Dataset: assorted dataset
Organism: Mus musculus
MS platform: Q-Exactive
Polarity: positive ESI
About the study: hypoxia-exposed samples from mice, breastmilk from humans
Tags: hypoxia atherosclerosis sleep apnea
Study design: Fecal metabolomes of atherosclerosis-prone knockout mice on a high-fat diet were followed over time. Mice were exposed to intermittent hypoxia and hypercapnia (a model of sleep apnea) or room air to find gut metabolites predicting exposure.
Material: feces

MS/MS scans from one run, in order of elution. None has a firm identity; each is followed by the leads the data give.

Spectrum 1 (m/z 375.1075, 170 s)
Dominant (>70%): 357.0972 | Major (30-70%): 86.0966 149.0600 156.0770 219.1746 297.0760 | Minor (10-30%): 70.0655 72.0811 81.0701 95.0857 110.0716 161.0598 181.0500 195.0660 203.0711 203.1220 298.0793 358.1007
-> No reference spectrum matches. Formula: undetermined. Precursor loses H2O to 357.0972. Low-mass fragments fit 156.0770 C6H10N3O2+, 110.0716 C5H8N3+, 95.0857 C7H11+, 86.0966 C5H12N+, 81.0701 C6H9+, 72.0811 C4H10N+, 70.0655 C4H8N+. Possible markers: 110.0716 (histidine immonium), 86.0966 (leucine or isoleucine immonium).

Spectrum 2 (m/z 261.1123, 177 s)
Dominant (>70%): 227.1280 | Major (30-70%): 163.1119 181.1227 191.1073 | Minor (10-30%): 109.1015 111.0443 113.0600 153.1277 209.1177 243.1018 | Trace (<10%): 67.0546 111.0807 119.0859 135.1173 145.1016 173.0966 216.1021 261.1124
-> Ion C15H17O4+, likely [M+H]+ of C15H16O4; structure open.

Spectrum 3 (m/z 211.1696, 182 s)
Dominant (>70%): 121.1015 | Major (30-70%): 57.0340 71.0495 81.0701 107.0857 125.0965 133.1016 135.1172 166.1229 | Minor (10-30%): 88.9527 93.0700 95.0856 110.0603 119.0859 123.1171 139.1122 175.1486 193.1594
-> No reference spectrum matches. Formula: undetermined. Precursor loses H2O to 193.1594, 2 H2O to 175.1486. Low-mass fragments fit 166.1229 C10H16NO+, 139.1122 C9H15O+, 135.1172 C10H15+, 125.0965 C8H13O+, 123.1171 C9H15+, 107.0857 C8H11+, 95.0856 C7H11+, 93.0700 C7H9+, 81.0701 C6H9+, 71.0495 C4H7O+, 57.0340 C3H5O+.

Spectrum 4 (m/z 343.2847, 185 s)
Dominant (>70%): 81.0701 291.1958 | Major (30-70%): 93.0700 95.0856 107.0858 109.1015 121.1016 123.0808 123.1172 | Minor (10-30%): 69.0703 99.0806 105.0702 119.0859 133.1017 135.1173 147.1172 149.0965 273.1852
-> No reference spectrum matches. Formula: undetermined. Low-mass fragments fit 135.1173 C10H15+, 133.1017 C10H13+, 123.1172 C9H15+, 123.0808 C8H11O+, 119.0859 C9H11+, 109.1015 C8H13+, 107.0858 C8H11+, 105.0702 C8H9+, 99.0806 C6H11O+, 95.0856 C7H11+, 93.0700 C7H9+, 81.0701 C6H9+, 69.0703 C5H9+.

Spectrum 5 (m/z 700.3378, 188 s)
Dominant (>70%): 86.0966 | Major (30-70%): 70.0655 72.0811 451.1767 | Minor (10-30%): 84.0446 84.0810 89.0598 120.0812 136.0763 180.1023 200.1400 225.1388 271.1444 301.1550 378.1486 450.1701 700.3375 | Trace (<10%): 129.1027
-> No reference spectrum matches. Formula candidates: C35H50N5O8S+, score 0.10. Low-mass fragments fit 136.0763 C8H10NO+, 129.1027 C6H13N2O+, 120.0812 C8H10N+, 89.0598 C4H9O2+, 86.0966 C5H12N+, 84.0810 C5H10N+, 84.0446 C4H6NO+, 72.0811 C4H10N+, 70.0655 C4H8N+. Possible markers: 136.0763 (tyrosine immonium), 120.0812 (phenylalanine immonium), 89.0598 (polyethylene glycol unit).

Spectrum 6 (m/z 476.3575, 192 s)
Dominant (>70%): 85.0286 [C4H5O2+] 476.3584 [C25H50NO7+ (precursor)] | Major (30-70%): 86.0966 [C5H12N+] | Minor (10-30%): 60.0813 [C3H10N+] 67.0546 [C5H7+] 69.0703 [C5H9+] 70.0655 [C4H8N+] 72.0811 [C4H10N+] 81.0701 [C6H9+] 84.0810 [C5H10N+] 93.0700 [C7H9+] 95.0856 [C7H11+] 107.0858 [C8H11+] 109.1015 [C8H13+] 119.0860 [C9H11+] 120.0812 [C8H10N+] 121.1015 180.1023 [C10H14NO2+]
-> A weak lead: CAR 18:0;O3, C25H49NO7, [M+H]+. Confidence 0.52.

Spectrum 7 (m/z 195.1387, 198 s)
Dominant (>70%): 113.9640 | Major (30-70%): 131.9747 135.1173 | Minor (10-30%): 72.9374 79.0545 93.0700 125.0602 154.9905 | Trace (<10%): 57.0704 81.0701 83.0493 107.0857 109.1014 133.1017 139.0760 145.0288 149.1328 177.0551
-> Ion C12H19O2+, likely [M+H]+ of C12H18O2; structure open. Some main peaks are unassigned, so the spectrum may be mixed.

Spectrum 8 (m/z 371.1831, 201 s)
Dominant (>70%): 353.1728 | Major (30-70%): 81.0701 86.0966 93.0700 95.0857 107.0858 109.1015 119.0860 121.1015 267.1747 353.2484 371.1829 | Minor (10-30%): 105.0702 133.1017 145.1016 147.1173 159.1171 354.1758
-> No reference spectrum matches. Formula: undetermined. Precursor loses H2O to 353.1728. Low-mass fragments fit 159.1171 C12H15+, 147.1173 C11H15+, 145.1016 C11H13+, 133.1017 C10H13+, 119.0860 C9H11+, 109.1015 C8H13+, 107.0858 C8H11+, 105.0702 C8H9+, 95.0857 C7H11+, 93.0700 C7H9+, 86.0966 C5H12N+, 81.0701 C6H9+. Possible markers: 86.0966 (leucine or isoleucine immonium).

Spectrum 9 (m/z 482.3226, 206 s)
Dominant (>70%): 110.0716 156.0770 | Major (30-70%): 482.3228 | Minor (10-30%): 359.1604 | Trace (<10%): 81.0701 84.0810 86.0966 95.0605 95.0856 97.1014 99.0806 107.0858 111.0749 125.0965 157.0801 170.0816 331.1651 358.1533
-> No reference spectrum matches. Formula candidates: C25H44N3O6+, score 0.18. Low-mass fragments fit 156.0770 C6H10N3O2+, 110.0716 C5H8N3+. Possible markers: 110.0716 (histidine immonium).

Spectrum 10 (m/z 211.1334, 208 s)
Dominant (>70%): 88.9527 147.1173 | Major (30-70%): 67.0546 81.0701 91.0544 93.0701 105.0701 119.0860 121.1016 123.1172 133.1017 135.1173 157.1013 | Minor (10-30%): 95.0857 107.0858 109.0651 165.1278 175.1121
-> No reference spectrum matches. Formula: undetermined. Precursor loses 2 H2O to 175.1121, CH2O2 to 165.1278, 3 H2O to 157.1013, CH2O2 + H2O to 147.1173. Low-mass fragments fit 165.1278 C11H17O+, 147.1173 C11H15+, 135.1173 C10H15+, 133.1017 C10H13+, 123.1172 C9H15+, 119.0860 C9H11+, 109.0651 C7H9O+, 107.0858 C8H11+, 105.0701 C8H9+, 95.0857 C7H11+, 93.0701 C7H9+, 91.0544 C7H7+, 81.0701 C6H9+, 67.0546 C5H7+. Possible markers: 91.0544 (benzyl or tropylium).

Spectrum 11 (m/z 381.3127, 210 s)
Dominant (>70%): 72.0811 [C4H10N+] | Major (30-70%): 89.1075 [C4H13N2+] 363.3011 [C22H39N2O2+] 381.3119 [C22H41N2O3+ (precursor)] | Minor (10-30%): 67.0546 [C5H7+] 79.0545 [C6H7+] 81.0701 [C6H9+] 85.0286 [C4H5O2+] 86.0966 [C5H12N+] 93.0700 [C7H9+] 95.0857 [C7H11+] 105.0702 [C8H9+] 107.0858 [C8H11+] 114.0666 119.0860 [C9H11+] 121.0652 [C8H9O+] 121.1016 161.1326 [C12H17+]
-> Ion C22H41N2O3+, likely [M+H]+ of C22H40N2O3; structure open. Confidence 0.83.

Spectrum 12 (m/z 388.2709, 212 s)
Dominant (>70%): 81.0701 [C6H9+] 228.0480 353.2485 371.2583 | Major (30-70%): 85.0286 [C4H5O2+] 93.0700 [C7H9+] 95.0856 [C7H11+] 105.0701 [C8H9+] 107.0857 [C8H11+] 109.0651 [C7H9O+] 109.1015 [C8H13+] 119.0859 [C9H11+] 121.1015 131.0860 [C10H11+] 133.1017 [C10H13+] 145.1015 [C11H13+] 159.1170 [C12H15+] 319.2271
-> Best ion formula, uncertain: C20H38NO6+. This ion alone may not settle the call. Confidence 0.72.

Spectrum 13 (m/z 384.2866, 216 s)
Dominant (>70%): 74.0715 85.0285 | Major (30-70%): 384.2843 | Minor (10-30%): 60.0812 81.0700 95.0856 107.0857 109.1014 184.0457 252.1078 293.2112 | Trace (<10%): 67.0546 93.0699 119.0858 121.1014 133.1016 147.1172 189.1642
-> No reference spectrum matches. Formula candidates: C20H38N3O4+, score 0.13. Low-mass fragments fit 147.1172 C11H15+, 133.1016 C10H13+, 119.0858 C9H11+, 109.1014 C8H13+, 107.0857 C8H11+, 95.0856 C7H11+, 93.0699 C7H9+, 85.0285 C4H5O2+, 81.0700 C6H9+, 74.0715 C2H8N3+, 67.0546 C5H7+, 60.0812 C3H10N+. Possible markers: 85.0285 (the acylcarnitine marker).

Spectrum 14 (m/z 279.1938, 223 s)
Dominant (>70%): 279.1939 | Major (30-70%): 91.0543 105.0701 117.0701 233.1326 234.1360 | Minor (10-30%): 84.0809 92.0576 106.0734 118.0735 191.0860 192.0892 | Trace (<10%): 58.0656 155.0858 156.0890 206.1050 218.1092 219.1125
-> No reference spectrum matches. Formula: undetermined. Precursor loses C2H7N to 234.1360. Low-mass fragments fit 117.0701 C9H9+, 105.0701 C8H9+, 91.0543 C7H7+, 84.0809 C5H10N+, 58.0656 C3H8N+. Possible markers: 91.0543 (benzyl or tropylium), 84.0809 (lysine or pipecolate immonium).

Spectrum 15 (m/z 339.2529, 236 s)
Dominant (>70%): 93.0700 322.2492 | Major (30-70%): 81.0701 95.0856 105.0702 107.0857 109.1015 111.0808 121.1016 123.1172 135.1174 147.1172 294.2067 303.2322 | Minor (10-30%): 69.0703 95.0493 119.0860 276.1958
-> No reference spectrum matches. Formula: undetermined. Precursor loses 2 H2O to 303.2322. Low-mass fragments fit 147.1172 C11H15+, 135.1174 C10H15+, 123.1172 C9H15+, 119.0860 C9H11+, 111.0808 C7H11O+, 109.1015 C8H13+, 107.0857 C8H11+, 105.0702 C8H9+, 95.0856 C7H11+, 95.0493 C6H7O+, 93.0700 C7H9+, 81.0701 C6H9+, 69.0703 C5H9+.

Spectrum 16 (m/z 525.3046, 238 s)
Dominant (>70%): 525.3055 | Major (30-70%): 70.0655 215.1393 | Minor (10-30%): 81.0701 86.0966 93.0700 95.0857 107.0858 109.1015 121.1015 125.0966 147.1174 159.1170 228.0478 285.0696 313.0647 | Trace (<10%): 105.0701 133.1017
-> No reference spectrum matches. Formula: undetermined. Low-mass fragments fit 159.1170 C12H15+, 147.1174 C11H15+, 133.1017 C10H13+, 125.0966 C8H13O+, 109.1015 C8H13+, 107.0858 C8H11+, 105.0701 C8H9+, 95.0857 C7H11+, 93.0700 C7H9+, 86.0966 C5H12N+, 81.0701 C6H9+, 70.0655 C4H8N+. Possible markers: 70.0655 (proline immonium).

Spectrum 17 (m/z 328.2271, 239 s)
Dominant (>70%): 85.0286 [C4H5O2+] 328.2278 [C21H30NO2+ (precursor)] | Major (30-70%): 228.1750 [C16H22N+] | Minor (10-30%): 55.0548 [C4H7+] 60.0813 [C3H10N+] 67.0546 [C5H7+] 69.0703 [C5H9+] 81.0701 [C6H9+] 83.0857 [C6H11+] 93.0700 [C7H9+] 95.0857 [C7H11+] 101.0599 [C5H9O2+] 107.0858 [C8H11+] 109.1015 [C8H13+] 121.1016 135.1173 [C10H15+] 149.1328 [C11H17+] 269.1751
-> Best ion formula, uncertain: C21H30NO2+. Confidence 0.53.

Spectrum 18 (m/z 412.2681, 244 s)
Dominant (>70%): 70.0655 [C4H8N+] | Minor (10-30%): 85.0286 [C4H5O2+] 395.2910 | Trace (<10%): 67.0546 [C5H7+] 74.0716 79.0544 [C6H7+] 81.0701 [C6H9+] 93.0700 [C7H9+] 95.0856 [C7H11+] 105.0701 [C8H9+] 107.0858 [C8H11+] 109.1014 [C8H13+] 118.0866 [C5H12NO2+] 119.0860 [C9H11+] 133.1016 [C10H13+] 159.1171 [C12H15+] 253.1953 [C19H25+] 310.2378 [C18H32NO3+]
-> Best ion formula, uncertain: C22H38NO6+. A better scan would help confirm this. Confidence 0.83.

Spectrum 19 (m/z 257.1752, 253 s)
Dominant (>70%): 221.1539 [C14H21O2+] | Major (30-70%): 95.0856 [C7H11+] 175.1486 [C13H19+] 185.1331 [C14H17+] 203.1436 [C14H19O+] 227.1280 [C12H19O4+] 257.1752 [C14H25O4+ (precursor)] | Minor (10-30%): 81.0701 [C6H9+] 93.0701 [C7H9+] 105.0702 [C8H9+] 107.0858 [C8H11+] 109.0651 [C7H9O+] 119.0859 [C9H11+] 133.1017 [C10H13+] 135.1172 [C10H15+] 161.1327 [C12H17+] 163.1119 [C11H15O+] 193.1594 [C13H21O+]
-> A weak lead: FA 14:2;O2, C14H24O4, [M+H]+. Confidence 0.63.

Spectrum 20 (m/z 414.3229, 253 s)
Dominant (>70%): 118.0866 [C5H12NO2+] | Minor (10-30%): 85.0286 [C4H5O2+] 414.3210 [C23H44NO5+ (precursor)] | Trace (<10%): 67.0546 [C5H7+] 69.0702 [C5H9+] 81.0701 [C6H9+] 93.0700 [C7H9+] 94.0653 [C6H8N+] 95.0857 [C7H11+] 105.0702 [C8H9+] 107.0858 [C8H11+] 109.1015 [C8H13+] 119.0859 [C9H11+] 119.0900 121.1015 133.1017 [C10H13+] 373.1990 378.3009 [C23H40NO3+]
-> Ion C23H44NO5+, likely [M+H]+ of C23H43NO5; structure open. Confidence 0.87.

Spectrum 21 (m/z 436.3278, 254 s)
Dominant (>70%): 204.1751 [C14H22N+] 267.2068 276.1959 | Major (30-70%): 67.0546 [C5H7+] 71.0858 [C5H11+] 81.0701 [C6H9+] 97.1013 [C7H13+] 99.0805 [C6H11O+] 109.1014 [C8H13+] 125.0965 [C8H13O+] 159.1169 [C12H15+] 173.1176 [C9H17O3+] 177.1277 [C12H17O+] 187.1334 [C10H19O3+] 195.1386 [C12H19O2+] 203.1285 [C10H19O4+] 277.2161 339.2279
-> Best ion formula, uncertain: C22H46NO7+. A better scan would help confirm this. Confidence 0.88.

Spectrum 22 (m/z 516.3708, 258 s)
Dominant (>70%): 95.0856 [C7H11+] 175.1486 [C13H19+] 189.1643 [C14H21+] | Major (30-70%): 81.0701 [C6H9+] 107.0857 [C8H11+] 109.1015 [C8H13+] 119.0859 [C9H11+] 121.1015 133.1017 [C10H13+] 147.1172 [C11H15+] 161.1326 [C12H17+] 163.1483 [C12H19+] 173.1329 [C13H17+] 187.1487 [C14H19+] 201.1645 [C15H21+] 203.1799 [C15H23+] 291.1957 [C18H27O3+] 439.3209 [C29H43O3+]
-> Best ion formula, uncertain: C31H50NO5+. This ion alone may not settle the call. Confidence 0.89.

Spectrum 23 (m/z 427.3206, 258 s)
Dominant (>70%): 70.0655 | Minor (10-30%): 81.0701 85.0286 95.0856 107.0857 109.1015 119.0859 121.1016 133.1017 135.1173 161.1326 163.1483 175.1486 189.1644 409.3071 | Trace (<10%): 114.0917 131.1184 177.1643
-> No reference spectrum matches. Formula: undetermined. Low-mass fragments fit 163.1483 C12H19+, 161.1326 C12H17+, 135.1173 C10H15+, 133.1017 C10H13+, 131.1184 C6H15N2O+, 119.0859 C9H11+, 114.0917 C6H12NO+, 109.1015 C8H13+, 107.0857 C8H11+, 95.0856 C7H11+, 85.0286 C4H5O2+, 81.0701 C6H9+, 70.0655 C4H8N+. Possible markers: 70.0655 (proline immonium).

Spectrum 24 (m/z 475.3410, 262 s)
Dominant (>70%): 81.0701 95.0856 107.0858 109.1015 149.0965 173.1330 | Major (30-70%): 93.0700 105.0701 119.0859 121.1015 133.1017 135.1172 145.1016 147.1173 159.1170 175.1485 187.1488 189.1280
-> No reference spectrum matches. Formula: undetermined. Low-mass fragments fit 173.1330 C13H17+, 159.1170 C12H15+, 149.0965 C10H13O+, 147.1173 C11H15+, 145.1016 C11H13+, 135.1172 C10H15+, 133.1017 C10H13+, 119.0859 C9H11+, 109.1015 C8H13+, 107.0858 C8H11+, 105.0701 C8H9+, 95.0856 C7H11+, 93.0700 C7H9+, 81.0701 C6H9+.

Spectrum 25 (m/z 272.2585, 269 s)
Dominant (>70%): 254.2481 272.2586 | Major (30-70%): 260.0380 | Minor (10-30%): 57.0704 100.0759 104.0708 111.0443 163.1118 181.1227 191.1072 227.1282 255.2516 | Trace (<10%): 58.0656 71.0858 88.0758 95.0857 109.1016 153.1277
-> The ion is C16H34NO2+.
